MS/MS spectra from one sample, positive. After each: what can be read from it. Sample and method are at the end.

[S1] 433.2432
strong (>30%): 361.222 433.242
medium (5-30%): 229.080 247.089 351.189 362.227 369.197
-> Best ion formula, uncertain: C19H38NaO9+. This scan alone may not settle the call. It comes off at 4.3 min.
Candidates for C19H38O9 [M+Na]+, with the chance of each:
CCCCOCCOCCOCCOCCOCCOCCOCCC(=O)O, p=0.16
not listed, p=0.84

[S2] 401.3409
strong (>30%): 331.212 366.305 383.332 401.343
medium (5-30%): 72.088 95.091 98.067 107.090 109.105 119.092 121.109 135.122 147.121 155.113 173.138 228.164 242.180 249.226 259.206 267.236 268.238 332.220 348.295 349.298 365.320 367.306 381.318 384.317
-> Likely formula C22H44N2O4 ([M+H]+, ion C22H45N2O4+). It comes off at 4.7 min.

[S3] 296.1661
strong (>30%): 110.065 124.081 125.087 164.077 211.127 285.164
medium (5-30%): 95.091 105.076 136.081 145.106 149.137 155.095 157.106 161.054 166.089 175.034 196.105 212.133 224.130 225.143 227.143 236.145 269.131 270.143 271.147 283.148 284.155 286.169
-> Neutral losses: C2H4O2 to 236.145. It comes off at 4.4 min.

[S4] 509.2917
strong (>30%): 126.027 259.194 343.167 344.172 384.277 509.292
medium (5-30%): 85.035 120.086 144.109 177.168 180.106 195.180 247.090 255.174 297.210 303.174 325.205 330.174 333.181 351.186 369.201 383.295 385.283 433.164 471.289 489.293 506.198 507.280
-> Likely formula C23H44N2O8S ([M+H]+, ion C23H45N2O8S+). It comes off at 4.4 min.
Assigned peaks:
m/z 509.292 C23H45N2O8S+ precursor
m/z 384.277 C21H38NO5+
m/z 383.295 C21H39N2O4+
m/z 351.186 C16H31O6S+
m/z 330.174 C16H28NO4S+
m/z 303.174 C14H27N2O3S+
m/z 180.106 C7H18NO2S+
m/z 120.086 C5H14NS+
Candidates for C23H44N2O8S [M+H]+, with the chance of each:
C[N+](C)(C)CC(CC(=O)[O-])OC(=O)CCCCCCCCCCCCC(=O)NCCS(=O)(=O)O (in silico), p=0.23
not listed, p=0.77

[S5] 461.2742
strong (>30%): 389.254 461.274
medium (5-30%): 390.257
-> Likely formula C21H42O9 ([M+Na]+, ion C21H42NaO9+). It comes off at 4.8 min.
Candidates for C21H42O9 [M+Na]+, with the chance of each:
CC(O)COC(C)COC(C)COC(C)COC(C)COC(C)COCCC(=O)O, p=0.24
CC(O)COC(C)COC(C)COC(C)COC(C)COC(C)COC(C)C(=O)O (in silico), p=0.11
not listed, p=0.65

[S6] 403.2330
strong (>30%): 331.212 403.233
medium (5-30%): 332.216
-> Likely formula C18H36O8 ([M+Na]+, ion C18H36NaO8+). It comes off at 4.4 min.
Candidates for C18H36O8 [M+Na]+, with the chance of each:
CC(O)COC(C)COC(C)COC(C)COC(C)COCCC(=O)O, p=0.30
CCC(C)COCCOCCOCCOCCOCCOCCC(=O)O, p=0.12
CC(O)COC(C)COC(C)COC(C)COC(C)COC(C)C(=O)O (in silico), p=0.03
not listed, p=0.55

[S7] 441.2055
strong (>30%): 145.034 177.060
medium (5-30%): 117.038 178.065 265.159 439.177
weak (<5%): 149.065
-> [M+H]+ of C24H28N2O6, probably Diferuloyl putrescine, COc1cc(C=CC(=O)NCCCCNC(=O)C=Cc2ccc(O)c(OC)c2)ccc1O. Class: Cinnamic acids and derivatives. This scan alone may not settle the call. It comes off at 4.3 min.
Candidates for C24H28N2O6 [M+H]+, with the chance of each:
Diferuloyl putrescine, COc1cc(C=CC(=O)NCCCCNC(=O)C=Cc2ccc(O)c(OC)c2)ccc1O, p=0.77
not listed, p=0.23

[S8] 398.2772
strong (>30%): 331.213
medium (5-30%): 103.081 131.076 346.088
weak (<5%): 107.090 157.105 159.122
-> Likely formula C18H36O8 ([M+NH4]+, ion C18H40NO8+). This ion alone may not settle the call. It comes off at 4.5 min.
Assigned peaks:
m/z 331.213 C17H31O6+ loss of CH9NO2

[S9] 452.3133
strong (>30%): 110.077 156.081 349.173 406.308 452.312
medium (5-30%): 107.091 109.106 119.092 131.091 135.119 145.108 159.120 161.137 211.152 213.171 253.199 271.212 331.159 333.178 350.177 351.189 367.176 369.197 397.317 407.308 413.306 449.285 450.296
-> Best ion formula, uncertain: C24H42N3O5+. This scan alone may not settle the call. It comes off at 4.7 min.

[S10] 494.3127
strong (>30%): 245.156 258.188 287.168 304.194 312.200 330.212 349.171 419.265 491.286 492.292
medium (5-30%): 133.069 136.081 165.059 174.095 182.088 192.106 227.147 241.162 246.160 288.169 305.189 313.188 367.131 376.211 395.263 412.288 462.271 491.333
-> Best ion formula, uncertain: C27H44NO7+. This spectrum alone may not be enough to confirm it. It comes off at 4.7 min.

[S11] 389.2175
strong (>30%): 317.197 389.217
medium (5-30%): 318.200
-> Likely formula C17H34O8 ([M+Na]+, ion C17H34NaO8+). This scan alone may not settle the call. It comes off at 4.2 min.
Candidates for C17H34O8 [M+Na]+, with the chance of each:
CCCCOCCOCCOCCOCCOCCOCCC(=O)O, p=0.23
not listed, p=0.77

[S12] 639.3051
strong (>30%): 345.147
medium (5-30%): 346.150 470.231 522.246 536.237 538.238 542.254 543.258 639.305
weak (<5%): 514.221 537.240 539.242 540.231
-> Best ion formula, uncertain: C33H43N4O9+. This scan alone may not settle the call. It comes off at 4.3 min.
Assigned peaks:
m/z 639.305 C33H43N4O9+ precursor
m/z 542.254 C28H36N3O8+ loss of C5H7NO
m/z 538.238 C32H32N3O5+
m/z 470.231 C25H32N3O6+
m/z 345.147 C18H21N2O5+

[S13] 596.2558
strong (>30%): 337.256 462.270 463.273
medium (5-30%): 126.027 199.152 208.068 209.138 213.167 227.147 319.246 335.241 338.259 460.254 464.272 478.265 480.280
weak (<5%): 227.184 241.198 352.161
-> Tentatively 3-Sulfocholyltaurine, CC(CCC(=O)NCCS(=O)(=O)O)C1CCC2C3C(O)CC4CC(OS(=O)(=O)O)CCC4(C)C3CC(O)C12C or a related isomer (C26H45NO10S2, [M+H]+). Class: Steroids and steroid derivatives. It comes off at 4.2 min.
Assigned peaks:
m/z 227.184 C14H27S+
m/z 227.147 C13H23OS+
m/z 213.167 C13H25S+
m/z 199.152 C12H23S+
Candidates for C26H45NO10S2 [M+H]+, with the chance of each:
3-Sulfocholyltaurine, CC(CCC(=O)NCCS(=O)(=O)O)C1CCC2C3C(O)CC4CC(OS(=O)(=O)O)CCC4(C)C3CC(O)C12C, p=0.40
CC(CCC(=O)NCCS(=O)(=O)O)C1CCC2C3C(OS(=O)(=O)O)CC4CC(O)CCC4(C)C3CC(O)C12C, p=0.13
CC(CCC(=O)NCCS(=O)(=O)O)C1CCC2C3C(OS(=O)(=O)O)C(O)C4CC(O)CCC4(C)C3CCC12C, p=0.06
not listed, p=0.41

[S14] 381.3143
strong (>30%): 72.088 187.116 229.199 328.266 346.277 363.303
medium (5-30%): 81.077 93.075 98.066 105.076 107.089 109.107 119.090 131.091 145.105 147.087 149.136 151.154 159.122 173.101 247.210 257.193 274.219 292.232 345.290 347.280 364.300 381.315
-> Best ion formula, uncertain: C22H41N2O3+. This scan alone may not settle the call. Much of the strong signal is not assigned to this ion. It comes off at 4.6 min.

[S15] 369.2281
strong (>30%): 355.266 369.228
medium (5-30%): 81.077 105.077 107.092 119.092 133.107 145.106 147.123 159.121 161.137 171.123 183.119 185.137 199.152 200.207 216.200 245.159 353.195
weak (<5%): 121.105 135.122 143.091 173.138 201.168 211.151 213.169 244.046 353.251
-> Best ion formula, uncertain: C18H34NaO6+. This ion alone may not settle the call. It comes off at 4.8 min.

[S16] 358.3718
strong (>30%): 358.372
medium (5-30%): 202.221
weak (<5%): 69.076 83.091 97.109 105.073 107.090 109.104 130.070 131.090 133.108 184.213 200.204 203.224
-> Best ion formula, uncertain: C22H48NO2+. This scan alone may not settle the call. It comes off at 4.7 min.

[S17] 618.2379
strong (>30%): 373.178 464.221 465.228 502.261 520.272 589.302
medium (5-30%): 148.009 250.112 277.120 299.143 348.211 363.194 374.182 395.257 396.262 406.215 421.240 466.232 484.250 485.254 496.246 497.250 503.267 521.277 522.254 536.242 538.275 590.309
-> Best ion formula, uncertain: C26H45NNaO10S2+. This scan alone may not settle the call. It comes off at 4.5 min.
Assigned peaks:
m/z 538.275 C24H44NO10S+ loss of C2HNaS
m/z 536.242 C24H42NO8S2+ loss of C2H3NaO2
m/z 520.272 C26H43NNaO6S+ loss of H2O4S
m/z 496.246 C22H42NO7S2+
m/z 465.228 C23H38NaO6S+
m/z 250.112 C10H20NO4S+

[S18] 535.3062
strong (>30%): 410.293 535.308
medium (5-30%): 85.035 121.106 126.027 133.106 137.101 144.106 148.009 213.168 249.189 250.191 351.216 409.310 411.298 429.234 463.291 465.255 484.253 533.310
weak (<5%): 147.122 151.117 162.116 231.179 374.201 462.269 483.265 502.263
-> Best ion formula, uncertain: C25H47N2O8S+. It comes off at 4.6 min.
Assigned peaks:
m/z 535.308 C25H47N2O8S+ precursor
m/z 465.255 C22H41O8S+ loss of C3H6N2
m/z 429.234 C22H37O6S+
m/z 374.201 C18H32NO5S+
m/z 249.189 C13H29O2S+
m/z 231.179 C13H27OS+
m/z 213.168 C13H25S+
m/z 147.122 C8H19S+
m/z 133.106 C7H17S+
Candidates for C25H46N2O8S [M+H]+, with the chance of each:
C[N+](C)(C)CC(CC(=O)[O-])OC(=O)CCCCCCCC=CCCCCCC(=O)NCCS(=O)(=O)O (in silico), p=0.22
not listed, p=0.78

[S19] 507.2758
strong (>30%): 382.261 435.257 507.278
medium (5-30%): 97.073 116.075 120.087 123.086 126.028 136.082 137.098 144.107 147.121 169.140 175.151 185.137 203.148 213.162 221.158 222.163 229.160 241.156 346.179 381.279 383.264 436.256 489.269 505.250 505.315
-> Neutral losses: H2O to 489.269. Small ions: 137.098 C9H13O+. It comes off at 4.2 min.

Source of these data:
Species: Mus musculus
MS platform: impact
This injection: method: LC-MS C18 positive ESI, maXis Impact; extract: 50% methanol; latitude and longitude as deposited: 32.84 N, 117.26 W; treatment: uninfected control; infection phase: pre; material: feces; time: day 0 post-infection; health: healthy
